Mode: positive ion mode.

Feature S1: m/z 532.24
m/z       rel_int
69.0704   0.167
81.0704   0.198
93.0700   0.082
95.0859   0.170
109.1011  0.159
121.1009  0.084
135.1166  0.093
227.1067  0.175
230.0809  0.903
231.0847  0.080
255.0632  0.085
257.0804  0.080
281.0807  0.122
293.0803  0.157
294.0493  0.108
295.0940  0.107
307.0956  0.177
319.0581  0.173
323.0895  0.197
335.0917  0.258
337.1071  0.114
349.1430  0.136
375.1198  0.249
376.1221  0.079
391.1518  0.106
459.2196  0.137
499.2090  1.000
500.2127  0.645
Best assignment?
By mass alone: 135.1166 C10H15+, 109.1011 C8H13+, 95.0859 C7H11+, 93.0700 C7H9+, 81.0704 C6H9+, 69.0704 C5H9+. Observed at 5.7 min.

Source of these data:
Organism: Euphorbiaceae
Instrument: Q-Exactive Plus
Preparation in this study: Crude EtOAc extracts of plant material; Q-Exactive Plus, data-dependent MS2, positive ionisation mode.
Method: Q-Exactive Plus, ddMS2, positive mode
Setting: New Caledonia
Material: plant crude extract
Extract: ethyl acetate
Study: New Caledonian Euphorbiaceae part1
Accession: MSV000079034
